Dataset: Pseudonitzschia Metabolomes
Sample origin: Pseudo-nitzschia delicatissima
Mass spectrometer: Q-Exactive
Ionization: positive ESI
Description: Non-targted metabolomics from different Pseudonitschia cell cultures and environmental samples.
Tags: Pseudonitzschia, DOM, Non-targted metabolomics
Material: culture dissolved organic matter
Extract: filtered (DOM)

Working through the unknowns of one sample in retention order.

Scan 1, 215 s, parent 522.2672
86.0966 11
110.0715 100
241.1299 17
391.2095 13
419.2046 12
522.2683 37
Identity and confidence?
Low-mass fragments fit 110.0715 C5H8N3+, 86.0966 C5H12N+. Often a marker: 110.0715 (histidine immonium); isomers are possible. Formula: undetermined. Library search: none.

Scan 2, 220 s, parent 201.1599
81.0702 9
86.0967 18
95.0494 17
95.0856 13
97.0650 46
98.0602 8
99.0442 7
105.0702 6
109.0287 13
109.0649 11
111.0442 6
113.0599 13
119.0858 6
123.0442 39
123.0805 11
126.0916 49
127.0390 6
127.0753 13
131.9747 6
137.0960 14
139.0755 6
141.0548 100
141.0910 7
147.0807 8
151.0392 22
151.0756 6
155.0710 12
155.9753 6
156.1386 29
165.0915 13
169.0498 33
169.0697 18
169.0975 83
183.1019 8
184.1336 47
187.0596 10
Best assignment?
C10H21N2O2+; most likely C10H20N2O2 as [M+H]+. No structure assigned. Some main peaks are unassigned, so the spectrum may be mixed.

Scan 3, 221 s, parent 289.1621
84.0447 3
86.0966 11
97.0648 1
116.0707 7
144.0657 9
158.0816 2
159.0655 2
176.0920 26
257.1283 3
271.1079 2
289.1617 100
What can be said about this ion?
Low-mass fragments fit 116.0707 C5H10NO2+, 86.0966 C5H12N+, 84.0447 C4H6NO+. Often a marker: 86.0966 (leucine or isoleucine immonium); isomers are possible. Formula: undetermined. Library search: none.

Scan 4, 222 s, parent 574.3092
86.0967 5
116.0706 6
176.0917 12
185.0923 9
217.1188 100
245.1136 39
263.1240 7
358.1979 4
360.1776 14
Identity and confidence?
Low-mass fragments fit 116.0706 C5H10NO2+, 86.0967 C5H12N+. Formula: undetermined. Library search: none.

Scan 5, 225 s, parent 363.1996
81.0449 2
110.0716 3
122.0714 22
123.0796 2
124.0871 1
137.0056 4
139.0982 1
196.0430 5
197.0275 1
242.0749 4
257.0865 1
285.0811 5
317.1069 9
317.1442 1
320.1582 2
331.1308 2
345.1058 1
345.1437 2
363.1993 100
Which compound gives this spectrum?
Composition C15H32NaO8+; not identified further. This ion alone may not settle the call.

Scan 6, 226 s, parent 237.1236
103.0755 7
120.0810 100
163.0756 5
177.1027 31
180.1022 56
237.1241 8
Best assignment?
Likely methyl (2S)-2-[(2-aminoacetyl)amino]-3-phenylpropanoate, COC(=O)C(Cc1ccccc1)NC(=O)CN or a close isomer (C12H16N2O3, [M+H]+). Likely class: Carboxylic acids and derivatives. Confidence 0.74.
Possible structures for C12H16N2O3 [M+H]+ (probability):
methyl (2S)-2-[(2-aminoacetyl)amino]-3-phenylpropanoate, COC(=O)C(Cc1ccccc1)NC(=O)CN (0.74)
other (0.26)
Assigned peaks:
m/z 103.0755 C5H11O2+ (C7H6N2O lost)
m/z 120.0810 C8H10N+ (C4H7NO3 lost)
m/z 163.0756 C10H11O2+ (C2H6N2O lost)
m/z 177.1027 C10H13N2O+ (C2H4O2 lost)
m/z 180.1022 C10H14NO2+ (C2H3NO lost)
m/z 237.1241 C12H17N2O3+ (precursor)

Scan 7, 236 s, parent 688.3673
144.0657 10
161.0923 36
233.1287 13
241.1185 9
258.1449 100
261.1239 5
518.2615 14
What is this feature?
Low-mass fragments fit 161.0923 C6H13N2O3+, 144.0657 C6H10NO3+. Formula: undetermined. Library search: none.

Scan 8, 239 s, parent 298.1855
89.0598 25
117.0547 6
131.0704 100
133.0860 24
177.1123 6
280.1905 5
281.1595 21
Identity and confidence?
Mass differences fit NH3 to 281.1595. Candidate ion formulas, none certain: C12H28NO7+ (score 0.86, explains 82%). Top candidate: [M+NH4]+ of C12H24O7. If C12H28NO7+: fragment formulas: 281.1595 C12H25O7+, 177.1123 C8H17O4+, 133.0860 C6H13O3+, 131.0704 C6H11O3+, 117.0547 C5H9O3+, 89.0598 C4H9O2+. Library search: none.

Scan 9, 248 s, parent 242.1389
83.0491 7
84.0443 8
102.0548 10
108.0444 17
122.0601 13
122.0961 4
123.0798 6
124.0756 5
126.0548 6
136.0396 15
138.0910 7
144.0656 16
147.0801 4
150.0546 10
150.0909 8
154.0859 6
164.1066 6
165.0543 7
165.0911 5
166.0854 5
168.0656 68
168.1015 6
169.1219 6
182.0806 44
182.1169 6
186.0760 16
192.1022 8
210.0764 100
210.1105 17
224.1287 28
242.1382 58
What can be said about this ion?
Composition C12H20NO4+; not identified further. Confidence 0.99.
Assigned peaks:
m/z 83.0491 C5H7O+ (C7H13NO3 lost)
m/z 84.0443 C4H6NO+ (C8H14O3 lost)
m/z 102.0548 C4H8NO2+ (C8H12O2 lost)
m/z 108.0444 C6H6NO+ (C6H14O3 lost)
m/z 122.0601 C7H8NO+ (C5H12O3 lost)
m/z 122.0961 C8H12N+ (C4H8O4 lost)
m/z 123.0798 C8H11O+ (C4H9NO3 lost)
m/z 124.0756 C7H10NO+ (C5H10O3 lost)
m/z 126.0548 C6H8NO2+ (C6H12O2 lost)
m/z 138.0910 C8H12NO+ (C4H8O3 lost)
m/z 144.0656 C6H10NO3+ (C6H10O lost)
m/z 147.0801 C10H11O+ (C2H9NO3 lost)
m/z 150.0909 C9H12NO+ (C3H8O3 lost)
m/z 154.0859 C8H12NO2+ (C4H8O2 lost)
m/z 164.1066 C10H14NO+ (C2H6O3 lost)
m/z 165.0543 C9H9O3+ (C3H11NO lost)
m/z 165.0911 C10H13O2+ (C2H7NO2 lost)
m/z 168.0656 C8H10NO3+ (C4H10O lost)
m/z 168.1015 C9H14NO2+ (C3H6O2 lost)
m/z 169.1219 C10H17O2+ (C2H3NO2 lost)
m/z 182.0806 C9H12NO3+ (C3H8O lost)
m/z 182.1169 C10H16NO2+ (C2H4O2 lost)
m/z 186.0760 C8H12NO4+ (C4H8 lost)
m/z 192.1022 C11H14NO2+ (CH6O2 lost)
m/z 224.1287 C12H18NO3+ (H2O lost)
m/z 242.1382 C12H20NO4+ (precursor)

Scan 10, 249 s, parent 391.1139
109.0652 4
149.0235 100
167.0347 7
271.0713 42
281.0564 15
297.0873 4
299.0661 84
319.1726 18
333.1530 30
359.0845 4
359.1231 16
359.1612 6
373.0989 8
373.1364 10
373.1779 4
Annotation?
C18H19N2O8+; most likely C18H18N2O8 as [M+H]+. No structure assigned. Confidence 0.89.
Assigned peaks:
m/z 109.0652 C7H9O+
m/z 149.0235 C8H5O3+
m/z 167.0347 C8H7O4+
m/z 271.0713 C14H11N2O4+ (C4H8O4 lost)
m/z 281.0564 C15H9N2O4+ (C3H10O4 lost)
m/z 297.0873 C16H13N2O4+ (C2H6O4 lost)
m/z 299.0661 C15H11N2O5+ (C3H8O3 lost)

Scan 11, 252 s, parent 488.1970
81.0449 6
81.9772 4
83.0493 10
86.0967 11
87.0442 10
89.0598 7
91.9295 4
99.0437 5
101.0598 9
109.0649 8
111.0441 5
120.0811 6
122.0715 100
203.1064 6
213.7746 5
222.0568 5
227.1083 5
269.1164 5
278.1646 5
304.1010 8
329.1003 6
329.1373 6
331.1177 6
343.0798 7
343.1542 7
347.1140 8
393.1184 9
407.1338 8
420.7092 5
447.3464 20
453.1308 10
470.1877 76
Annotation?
Mass differences fit H2O to 470.1877. Low-mass fragments fit 122.0715 C6H8N3+, 120.0811 C8H10N+, 109.0649 C7H9O+, 101.0598 C5H9O2+, 89.0598 C4H9O2+, 87.0442 C4H7O2+, 86.0967 C5H12N+, 83.0493 C5H7O+, 81.0449 C4H5N2+. Candidate ion formulas, none certain: C23H30N5O5S+ (score 0.14, explains 77%). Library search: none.

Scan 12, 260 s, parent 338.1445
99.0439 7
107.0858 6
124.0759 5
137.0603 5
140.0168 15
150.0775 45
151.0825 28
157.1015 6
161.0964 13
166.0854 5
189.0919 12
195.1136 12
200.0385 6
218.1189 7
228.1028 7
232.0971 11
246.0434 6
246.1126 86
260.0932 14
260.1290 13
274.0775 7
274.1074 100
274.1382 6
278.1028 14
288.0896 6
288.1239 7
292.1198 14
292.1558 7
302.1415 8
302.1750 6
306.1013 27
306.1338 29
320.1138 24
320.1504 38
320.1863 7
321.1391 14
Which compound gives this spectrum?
Low-mass fragments fit 150.0775 C6H8N5+, 137.0603 C8H9O2+, 124.0759 C7H10NO+, 107.0858 C8H11+. Formula: undetermined. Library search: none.

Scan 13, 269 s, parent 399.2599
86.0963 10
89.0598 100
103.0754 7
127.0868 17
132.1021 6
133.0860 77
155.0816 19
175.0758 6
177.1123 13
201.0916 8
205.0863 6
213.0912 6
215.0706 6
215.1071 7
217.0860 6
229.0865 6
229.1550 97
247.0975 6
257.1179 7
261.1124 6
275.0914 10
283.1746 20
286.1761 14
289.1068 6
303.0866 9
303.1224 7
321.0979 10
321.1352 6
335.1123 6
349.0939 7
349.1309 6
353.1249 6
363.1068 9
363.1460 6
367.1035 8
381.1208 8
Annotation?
Tentative composition C18H39O9+. This ion alone may not settle the call. Confidence 0.64.
Assigned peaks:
m/z 89.0598 C4H9O2+
m/z 103.0754 C5H11O2+
m/z 133.0860 C6H13O3+
m/z 175.0758 C11H11O2+
m/z 177.1123 C8H17O4+
m/z 201.0916 C13H13O2+ (C5H26O7 lost)
m/z 205.0863 C12H13O3+ (C6H26O6 lost)
m/z 215.1071 C14H15O2+ (C4H24O7 lost)
m/z 283.1746 C12H27O7+ (C6H12O2 lost)

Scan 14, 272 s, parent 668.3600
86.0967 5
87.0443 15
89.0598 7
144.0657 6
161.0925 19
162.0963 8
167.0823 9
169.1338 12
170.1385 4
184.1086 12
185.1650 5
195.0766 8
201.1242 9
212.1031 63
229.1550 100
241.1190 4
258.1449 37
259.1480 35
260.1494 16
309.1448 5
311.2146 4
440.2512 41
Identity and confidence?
C30H50N7O10+; most likely C30H49N7O10 as [M+H]+. No structure assigned. Confidence 0.89.
Assigned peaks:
m/z 86.0967 C5H12N+
m/z 87.0443 C4H7O2+
m/z 89.0598 C4H9O2+
m/z 144.0657 C6H10NO3+
m/z 161.0925 C6H13N2O3+
m/z 167.0823 C8H11N2O2+
m/z 169.1338 C9H17N2O+
m/z 184.1086 C8H14N3O2+
m/z 185.1650 C10H21N2O+
m/z 195.0766 C9H11N2O3+
m/z 201.1242 C9H17N2O3+
m/z 212.1031 C9H14N3O3+
m/z 229.1550 C11H21N2O3+
m/z 258.1449 C11H20N3O4+
m/z 259.1480 C20H19+

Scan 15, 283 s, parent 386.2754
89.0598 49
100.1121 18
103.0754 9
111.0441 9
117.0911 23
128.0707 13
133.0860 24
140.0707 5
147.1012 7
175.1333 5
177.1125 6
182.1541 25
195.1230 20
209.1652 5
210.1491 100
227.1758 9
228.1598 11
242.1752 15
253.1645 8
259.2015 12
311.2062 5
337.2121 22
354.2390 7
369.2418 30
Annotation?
Composition C17H40NO8+; not identified further. Likely class: Organooxygen compounds. A better scan would help confirm this. Confidence 0.92.
Assigned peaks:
m/z 89.0598 C4H9O2+
m/z 103.0754 C5H11O2+
m/z 111.0441 C6H7O2+
m/z 117.0911 C6H13O2+
m/z 133.0860 C6H13O3+
m/z 147.1012 C7H15O3+
m/z 175.1333 C9H19O3+
m/z 177.1125 C8H17O4+
m/z 182.1541 C11H20NO+
m/z 195.1230 C8H19O5+ (C9H21NO3 lost)
m/z 210.1491 C12H20NO2+ (C5H20O6 lost)
m/z 253.1645 C11H25O6+ (C6H15NO2 lost)
m/z 311.2062 C14H31O7+ (C3H9NO lost)
